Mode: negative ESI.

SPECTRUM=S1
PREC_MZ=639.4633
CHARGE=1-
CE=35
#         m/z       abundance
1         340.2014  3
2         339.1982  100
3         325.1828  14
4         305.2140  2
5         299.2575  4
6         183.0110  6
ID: Ranked ion formulas (unconfirmed): C40H63O6- (score 0.78, explains 92%). If right, neutral C40H64O6, [M-H]-. Assuming C40H63O6-: peaks explained: 339.1982 C22H27O3-, 325.1828 C21H25O3-. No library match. Retention 120 s.

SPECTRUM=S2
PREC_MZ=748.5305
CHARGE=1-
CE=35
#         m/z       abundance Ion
1         748.5311  100       C39H70N7O7- precursor
2         581.4412  11
3         476.0335  8
4         391.3944  8         C27H51O-
5         364.2248  9
6         313.2226  9         C15H29N4O3-
7         300.2597  24
8         299.2578  21
9         239.0956  7
10        122.0041  5
11        120.9074  6
12        118.9777  5
13        118.1396  5
14        117.1217  5
ID: Ion C39H70N7O7-, likely [M-H]- of C39H71N7O7; structure open. Likely class: Carboxylic acids and derivatives. Another ion of the same compound would help confirm this. Confidence 0.86. Retention 129 s.

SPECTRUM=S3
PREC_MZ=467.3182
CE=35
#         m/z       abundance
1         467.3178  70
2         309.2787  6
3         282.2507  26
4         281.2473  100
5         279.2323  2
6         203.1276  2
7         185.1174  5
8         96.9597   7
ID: Formula: undetermined. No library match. The spectrum may be mixed. Retention 177 s.

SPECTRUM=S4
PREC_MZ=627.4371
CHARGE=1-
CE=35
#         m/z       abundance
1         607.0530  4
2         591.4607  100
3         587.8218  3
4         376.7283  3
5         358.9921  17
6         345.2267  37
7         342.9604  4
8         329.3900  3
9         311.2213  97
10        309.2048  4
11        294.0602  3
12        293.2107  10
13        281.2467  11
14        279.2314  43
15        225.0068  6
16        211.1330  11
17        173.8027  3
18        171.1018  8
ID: Precursor loses HCl to 591.4607. Formula: undetermined. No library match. Retention 180 s.

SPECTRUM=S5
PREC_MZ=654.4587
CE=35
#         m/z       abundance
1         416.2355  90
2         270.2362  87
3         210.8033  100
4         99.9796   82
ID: Best ion formula, uncertain: C37H65O9-. What was isolated is the M+1 isotope of that ion. Retention 180 s.

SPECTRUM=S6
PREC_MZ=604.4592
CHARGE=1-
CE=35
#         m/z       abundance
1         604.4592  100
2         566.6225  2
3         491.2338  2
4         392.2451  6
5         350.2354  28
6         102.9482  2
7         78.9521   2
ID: Ranked ion formulas (unconfirmed): C36H62NO6- (score 0.55, explains 56%). If right, neutral C36H63NO6, [M-H]-. Assuming C36H62NO6-: peaks explained: 392.2451 C22H34NO5-, 350.2354 C20H32NO4-. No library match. Retention 217 s.

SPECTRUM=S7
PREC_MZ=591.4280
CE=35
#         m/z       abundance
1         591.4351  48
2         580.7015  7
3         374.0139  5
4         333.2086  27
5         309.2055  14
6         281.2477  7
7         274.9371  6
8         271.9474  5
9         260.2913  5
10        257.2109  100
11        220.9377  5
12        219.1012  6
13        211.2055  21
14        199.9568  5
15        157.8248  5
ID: Ranked ion formulas (unconfirmed): C35H59O7- (score 0.51, explains 60%). If right, neutral C35H60O7, [M-H]-. Assuming C35H59O7-: peaks explained: 333.2086 C20H29O4-, 309.2055 C18H29O4-, 281.2477 C18H33O2-, 257.2109 C15H29O3-, 219.1012 C13H15O3-, 211.2055 C14H27O-. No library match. Retention 221 s.

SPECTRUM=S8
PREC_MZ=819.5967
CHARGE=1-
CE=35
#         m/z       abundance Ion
1         801.5867  35        C48H81O9-
2         592.5145  27
3         537.3442  37        C30H49O8-
4         525.3752  50        C30H53O7-
5         447.6642  31
6         377.7010  34
7         363.4473  27
8         322.6830  26
9         293.2102  62        C18H29O3-
10        281.2469  63        C18H33O2-
11        261.1329  30        C12H21O6-
12        187.0968  39        C9H15O4-
13        164.1782  22
14        160.8274  21
15        129.8768  20
16        125.0964  100       C8H13O-
17        103.0449  16
18        93.0908   14
ID: Best ion formula, uncertain: C48H83O10-. Retention 272 s.

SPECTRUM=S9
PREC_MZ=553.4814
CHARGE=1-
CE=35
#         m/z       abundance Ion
1         553.4824  100       C34H65O5- precursor
2         347.9743  19
3         297.2417  98        C18H33O3-
4         255.2318  67        C16H31O2-
5         247.1502  19
6         206.0077  21
7         198.8849  19
8         116.0620  23
9         84.8863   18
ID: Best ion formula, uncertain: C34H65O5-. Confidence 0.61. Retention 304 s.

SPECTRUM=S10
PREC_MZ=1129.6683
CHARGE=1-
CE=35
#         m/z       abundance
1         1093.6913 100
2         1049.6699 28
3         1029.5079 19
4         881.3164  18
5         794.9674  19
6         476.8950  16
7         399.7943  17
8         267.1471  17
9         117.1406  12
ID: Precursor loses HCl to 1093.6913. Formula: undetermined. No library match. Retention 331 s.

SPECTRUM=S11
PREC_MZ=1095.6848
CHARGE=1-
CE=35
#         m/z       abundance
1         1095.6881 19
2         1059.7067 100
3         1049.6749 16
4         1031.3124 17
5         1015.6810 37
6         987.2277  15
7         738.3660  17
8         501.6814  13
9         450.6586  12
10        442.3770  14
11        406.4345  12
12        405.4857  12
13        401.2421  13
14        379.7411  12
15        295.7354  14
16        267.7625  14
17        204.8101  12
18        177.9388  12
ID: Precursor loses HCl to 1059.7067, CH2O2 to 1049.6749. Formula: undetermined. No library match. Retention 374 s.

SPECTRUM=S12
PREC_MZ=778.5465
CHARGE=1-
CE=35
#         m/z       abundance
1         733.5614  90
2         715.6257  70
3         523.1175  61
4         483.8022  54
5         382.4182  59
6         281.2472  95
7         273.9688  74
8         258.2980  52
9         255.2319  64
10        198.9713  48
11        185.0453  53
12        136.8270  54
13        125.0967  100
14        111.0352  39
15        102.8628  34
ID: Best ion formula, uncertain: C41H79NO10P-. What was isolated is the M+2 isotope of that ion. Retention 392 s.

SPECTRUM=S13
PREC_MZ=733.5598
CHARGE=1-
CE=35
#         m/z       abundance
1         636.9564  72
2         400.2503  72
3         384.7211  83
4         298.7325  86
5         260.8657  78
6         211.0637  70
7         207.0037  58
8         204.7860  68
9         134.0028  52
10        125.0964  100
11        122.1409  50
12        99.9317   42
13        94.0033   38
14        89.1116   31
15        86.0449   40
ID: Best ion formula, uncertain: C44H77O8-. A better scan would help confirm this. Some main peaks are unassigned, so the spectrum may be mixed. Retention 407 s.

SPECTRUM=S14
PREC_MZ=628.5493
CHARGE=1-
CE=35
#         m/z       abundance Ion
1         582.5442  100       C36H72NO4-
2         523.3029  3
3         449.3410  3
4         443.0991  3
5         413.1651  3
6         398.1568  3
7         349.8064  3
8         273.2856  3
9         267.2326  3
10        239.2366  12        C16H31O-
11        230.7498  3
12        94.0607   2
13        85.9455   3
ID: Best ion formula, uncertain: C37H74NO6-. A better scan would help confirm this. Confidence 0.74. Retention 473 s.

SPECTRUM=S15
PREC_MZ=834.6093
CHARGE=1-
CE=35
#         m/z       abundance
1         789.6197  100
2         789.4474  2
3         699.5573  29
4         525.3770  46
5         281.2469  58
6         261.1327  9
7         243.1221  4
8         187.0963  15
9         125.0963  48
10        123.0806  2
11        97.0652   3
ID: Best ion formula, uncertain: C45H87NO10P-. What was isolated is the M+2 isotope of that ion. Confidence 0.52. Retention 500 s.

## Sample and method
Acquired on: Obitrap ID-X Tribrid
Study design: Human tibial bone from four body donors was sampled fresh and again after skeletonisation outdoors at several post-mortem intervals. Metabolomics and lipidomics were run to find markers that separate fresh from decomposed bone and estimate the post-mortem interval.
This injection: method: HILIC, negative ESI, metabolomics; run type: pooled QC; material: Bone
Data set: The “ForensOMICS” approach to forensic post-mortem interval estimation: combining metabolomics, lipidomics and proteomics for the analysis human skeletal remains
